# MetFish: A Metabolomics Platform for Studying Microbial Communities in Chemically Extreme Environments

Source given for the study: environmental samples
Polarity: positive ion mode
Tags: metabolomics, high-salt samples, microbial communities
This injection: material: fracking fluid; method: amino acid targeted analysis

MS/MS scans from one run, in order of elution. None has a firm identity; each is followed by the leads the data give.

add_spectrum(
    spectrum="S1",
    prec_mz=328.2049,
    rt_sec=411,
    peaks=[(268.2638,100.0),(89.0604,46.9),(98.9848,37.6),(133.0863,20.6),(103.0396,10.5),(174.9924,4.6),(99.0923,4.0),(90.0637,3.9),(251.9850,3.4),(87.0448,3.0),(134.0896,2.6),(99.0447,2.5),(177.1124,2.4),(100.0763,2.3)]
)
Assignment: Tentative composition C14H31O8+. The selected precursor is its M+1 isotope peak.

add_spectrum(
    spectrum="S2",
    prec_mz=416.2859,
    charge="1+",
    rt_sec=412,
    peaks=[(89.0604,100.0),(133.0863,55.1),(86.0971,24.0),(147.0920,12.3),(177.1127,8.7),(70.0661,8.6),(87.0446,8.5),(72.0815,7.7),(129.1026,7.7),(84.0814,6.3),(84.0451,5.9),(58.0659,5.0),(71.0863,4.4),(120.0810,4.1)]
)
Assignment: Fragments with one fitting formula: 147.0920 C9H11N2+, 89.0604 C4H9O2+, 87.0446 C4H7O2+, 86.0971 C5H12N+, 70.0661 C4H8N+. Often a marker: 89.0604 (polyethylene glycol unit), 86.0971 (leucine or isoleucine immonium); isomers are possible.

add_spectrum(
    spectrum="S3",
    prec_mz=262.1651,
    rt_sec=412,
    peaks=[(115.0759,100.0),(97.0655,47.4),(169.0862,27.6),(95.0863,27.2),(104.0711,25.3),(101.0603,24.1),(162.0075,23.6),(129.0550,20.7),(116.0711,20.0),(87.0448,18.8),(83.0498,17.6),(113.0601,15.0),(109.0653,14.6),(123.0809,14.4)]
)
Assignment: Fragments: 169.0862 C9H13O3+, 115.0759 C6H11O2+, 104.0711 C4H10NO2+, 101.0603 C5H9O2+, 97.0655 C6H9O+, 95.0863 C7H11+. Tentative composition C12H24NO5+.

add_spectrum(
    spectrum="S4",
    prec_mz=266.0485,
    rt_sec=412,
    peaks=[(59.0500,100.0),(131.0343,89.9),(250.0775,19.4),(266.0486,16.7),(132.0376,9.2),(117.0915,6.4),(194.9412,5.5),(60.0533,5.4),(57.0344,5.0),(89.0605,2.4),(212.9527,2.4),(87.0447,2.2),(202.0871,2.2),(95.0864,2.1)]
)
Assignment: Tentative formulas, best first: C12H12NO4S+, score 0.87. If right, neutral C12H11NO4S, [M+H]+. Assuming C12H12NO4S+: fragment formulas: 131.0343 C5H7O4+, 59.0500 C3H7O+, 57.0344 C3H5O+.

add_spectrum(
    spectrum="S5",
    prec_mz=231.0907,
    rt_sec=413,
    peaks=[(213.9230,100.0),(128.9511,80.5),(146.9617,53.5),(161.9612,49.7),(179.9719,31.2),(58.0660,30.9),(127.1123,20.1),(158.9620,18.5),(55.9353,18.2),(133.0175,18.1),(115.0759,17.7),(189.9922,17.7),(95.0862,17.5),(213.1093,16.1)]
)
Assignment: Fragments with one fitting formula: 127.1123 C8H15O+, 115.0759 C6H11O2+, 95.0862 C7H11+, 58.0660 C3H8N+.

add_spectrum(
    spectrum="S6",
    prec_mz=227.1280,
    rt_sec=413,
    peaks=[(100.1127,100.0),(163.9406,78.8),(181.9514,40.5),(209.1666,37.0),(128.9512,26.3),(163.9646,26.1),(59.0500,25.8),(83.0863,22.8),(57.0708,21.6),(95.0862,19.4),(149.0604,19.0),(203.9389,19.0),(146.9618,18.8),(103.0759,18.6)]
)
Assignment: Mass differences fit C5H8O4 to 95.0862. Assigned ions: 83.0863 C6H11+, 59.0500 C3H7O+. Tentative composition C12H19O4+.

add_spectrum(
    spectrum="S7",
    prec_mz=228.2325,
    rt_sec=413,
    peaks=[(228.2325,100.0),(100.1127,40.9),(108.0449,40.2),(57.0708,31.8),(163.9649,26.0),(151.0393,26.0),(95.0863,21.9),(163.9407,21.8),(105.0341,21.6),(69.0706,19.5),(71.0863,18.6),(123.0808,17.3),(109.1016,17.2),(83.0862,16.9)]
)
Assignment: Tentative composition C14H30NO+.

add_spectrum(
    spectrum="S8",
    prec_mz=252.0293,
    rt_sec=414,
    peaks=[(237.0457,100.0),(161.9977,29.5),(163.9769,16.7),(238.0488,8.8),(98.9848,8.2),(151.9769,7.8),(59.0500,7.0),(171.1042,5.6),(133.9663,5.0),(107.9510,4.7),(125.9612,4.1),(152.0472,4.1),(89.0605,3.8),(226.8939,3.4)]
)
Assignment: Likely iron adduct ion: FeC7H16O6+.

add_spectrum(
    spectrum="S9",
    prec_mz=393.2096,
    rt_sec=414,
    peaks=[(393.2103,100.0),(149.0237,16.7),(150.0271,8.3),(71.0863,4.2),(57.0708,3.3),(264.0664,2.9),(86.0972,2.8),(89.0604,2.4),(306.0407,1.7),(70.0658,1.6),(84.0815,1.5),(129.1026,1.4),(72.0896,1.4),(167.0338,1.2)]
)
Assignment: Fragments with one fitting formula: 89.0604 C4H9O2+, 86.0972 C5H12N+, 71.0863 C5H11+, 70.0658 C4H8N+, 57.0708 C4H9+. Often a marker: 86.0972 (leucine or isoleucine immonium); isomers are possible.

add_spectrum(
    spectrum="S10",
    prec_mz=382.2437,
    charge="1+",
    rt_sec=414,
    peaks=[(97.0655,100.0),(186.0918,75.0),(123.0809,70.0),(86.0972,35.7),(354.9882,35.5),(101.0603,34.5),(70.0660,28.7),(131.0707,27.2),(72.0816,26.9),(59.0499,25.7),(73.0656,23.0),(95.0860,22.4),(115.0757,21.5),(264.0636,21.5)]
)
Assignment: Peaks explained: 186.0918 C12H12NO+, 123.0809 C8H11O+, 97.0655 C6H9O+. Tentative composition C17H36NO8+.

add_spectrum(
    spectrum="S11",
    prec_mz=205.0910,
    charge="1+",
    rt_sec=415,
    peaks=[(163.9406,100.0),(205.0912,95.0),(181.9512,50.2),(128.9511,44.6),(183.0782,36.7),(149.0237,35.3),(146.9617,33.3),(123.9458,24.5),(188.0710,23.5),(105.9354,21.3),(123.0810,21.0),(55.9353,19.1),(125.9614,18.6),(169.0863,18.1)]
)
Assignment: Unassigned.

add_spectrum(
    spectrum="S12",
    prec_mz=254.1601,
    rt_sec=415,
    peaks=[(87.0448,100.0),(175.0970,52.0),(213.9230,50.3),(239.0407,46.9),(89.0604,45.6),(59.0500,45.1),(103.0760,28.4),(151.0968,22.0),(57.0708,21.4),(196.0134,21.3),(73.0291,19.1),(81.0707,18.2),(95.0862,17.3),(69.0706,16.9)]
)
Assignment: Peaks explained: 175.0970 C8H15O4+, 89.0604 C4H9O2+, 87.0448 C4H7O2+, 59.0500 C3H7O+. Tentative composition C10H24NO6+.

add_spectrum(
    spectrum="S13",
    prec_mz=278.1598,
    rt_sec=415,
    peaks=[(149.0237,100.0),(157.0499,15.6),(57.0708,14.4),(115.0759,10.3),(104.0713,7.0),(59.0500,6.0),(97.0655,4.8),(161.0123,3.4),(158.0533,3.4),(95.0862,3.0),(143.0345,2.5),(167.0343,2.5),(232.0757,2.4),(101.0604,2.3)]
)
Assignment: Ion C12H24NO6+, likely [M+NH4]+ of C12H20O6; structure open. This scan alone may not settle the call.

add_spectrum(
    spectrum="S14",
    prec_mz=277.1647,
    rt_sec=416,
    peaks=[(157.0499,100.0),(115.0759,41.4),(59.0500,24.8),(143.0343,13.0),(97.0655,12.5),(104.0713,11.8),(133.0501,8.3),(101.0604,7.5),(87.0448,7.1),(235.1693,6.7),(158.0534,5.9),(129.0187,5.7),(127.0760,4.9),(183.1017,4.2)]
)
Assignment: Tentative composition C13H25O6+. This spectrum alone may not be enough to confirm it. Some main peaks are unassigned, so the spectrum may be mixed.

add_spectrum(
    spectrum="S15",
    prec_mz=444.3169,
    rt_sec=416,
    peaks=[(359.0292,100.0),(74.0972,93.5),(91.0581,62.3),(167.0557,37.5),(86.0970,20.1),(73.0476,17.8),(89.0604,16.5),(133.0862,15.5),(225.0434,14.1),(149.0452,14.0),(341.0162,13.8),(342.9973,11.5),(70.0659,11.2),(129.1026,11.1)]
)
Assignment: Fragments with one fitting formula: 89.0604 C4H9O2+, 86.0970 C5H12N+, 74.0972 C4H12N+, 70.0659 C4H8N+. Often a marker: 89.0604 (polyethylene glycol unit), 86.0970 (leucine or isoleucine immonium); isomers are possible.
